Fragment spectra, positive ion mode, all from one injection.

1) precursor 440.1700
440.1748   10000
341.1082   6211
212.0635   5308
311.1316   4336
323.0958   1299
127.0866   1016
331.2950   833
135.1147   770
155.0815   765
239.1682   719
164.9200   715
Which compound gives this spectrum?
Small ions: 155.0815 C7H11N2O2+, 127.0866 C6H11N2O+. Formula: undetermined. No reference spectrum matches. Retention time: 0.4 min.

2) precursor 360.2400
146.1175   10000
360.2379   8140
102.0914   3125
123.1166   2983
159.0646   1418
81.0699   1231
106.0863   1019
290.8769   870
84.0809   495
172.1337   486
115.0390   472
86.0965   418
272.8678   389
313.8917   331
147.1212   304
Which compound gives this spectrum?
Small ions: 146.1175 C7H16NO2+, 123.1166 C9H15+, 106.0863 C4H12NO2+, 102.0914 C5H12NO+, 81.0699 C6H9+. Formula: undetermined. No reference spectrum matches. Retention time: 2.4 min.

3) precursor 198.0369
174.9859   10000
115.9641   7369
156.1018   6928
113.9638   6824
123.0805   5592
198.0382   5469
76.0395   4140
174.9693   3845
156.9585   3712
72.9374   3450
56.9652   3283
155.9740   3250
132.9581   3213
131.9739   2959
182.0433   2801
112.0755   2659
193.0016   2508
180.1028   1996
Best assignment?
Likely inorganic or metal-containing ion. Retention time: 0.4 min.

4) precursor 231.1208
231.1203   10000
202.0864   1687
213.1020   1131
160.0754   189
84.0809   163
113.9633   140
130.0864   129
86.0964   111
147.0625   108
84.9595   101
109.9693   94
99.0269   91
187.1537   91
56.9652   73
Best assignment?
Tentative composition C9H20NaO5+. This ion alone may not settle the call. Retention time: 1.0 min.

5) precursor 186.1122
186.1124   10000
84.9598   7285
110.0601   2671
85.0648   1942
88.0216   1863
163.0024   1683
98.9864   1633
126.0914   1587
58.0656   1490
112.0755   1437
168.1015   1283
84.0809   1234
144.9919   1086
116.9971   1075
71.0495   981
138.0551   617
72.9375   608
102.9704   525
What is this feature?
The ion is C9H16NO3+. This ion alone may not settle the call. Retention time: 0.5 min.

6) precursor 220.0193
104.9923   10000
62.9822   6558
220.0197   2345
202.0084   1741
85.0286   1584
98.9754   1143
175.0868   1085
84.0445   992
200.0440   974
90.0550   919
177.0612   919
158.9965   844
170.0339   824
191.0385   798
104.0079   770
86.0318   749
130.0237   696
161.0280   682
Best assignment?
Neutral losses: H2O to 202.0084. Formula: undetermined. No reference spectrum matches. Retention time: 0.3 min.

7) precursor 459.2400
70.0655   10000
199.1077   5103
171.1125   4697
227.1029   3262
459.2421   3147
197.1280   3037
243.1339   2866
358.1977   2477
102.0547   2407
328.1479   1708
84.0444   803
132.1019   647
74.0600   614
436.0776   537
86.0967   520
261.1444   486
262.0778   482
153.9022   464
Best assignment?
Small ions: 171.1125 C8H15N2O2+, 132.1019 C6H14NO2+, 102.0547 C4H8NO2+, 86.0967 C5H12N+, 84.0444 C4H6NO+, 74.0600 C3H8NO+, 70.0655 C4H8N+. Possible markers: 70.0655 (proline immonium). Formula: undetermined. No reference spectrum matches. Retention time: 2.3 min.

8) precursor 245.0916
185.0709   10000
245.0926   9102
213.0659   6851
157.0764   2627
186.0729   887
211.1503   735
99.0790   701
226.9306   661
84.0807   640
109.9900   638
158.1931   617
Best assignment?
C13H13N2O3+; most likely C13H12N2O3 as [M+H]+. No structure assigned. Retention time: 2.0 min.
Peak assignments: 157.0764 C10H9N2+ (loss of C3H4O3); 185.0709 C11H9N2O+ (loss of C2H4O2); 213.0659 C12H9N2O2+ (loss of CH4O); 245.0926 C13H13N2O3+ (precursor)

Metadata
Source: Mus musculus
Mass spectrometer: Q Exactive
Preparation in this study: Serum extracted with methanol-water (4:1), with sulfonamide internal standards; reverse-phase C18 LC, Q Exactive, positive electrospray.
Health: healthy
Material: serum
Extract: methanol-water (4:1)
Method: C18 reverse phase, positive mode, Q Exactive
Treatment: control (no sleep deprivation)
Strain: C57BL/6N
Title: ONR Primary - plasma
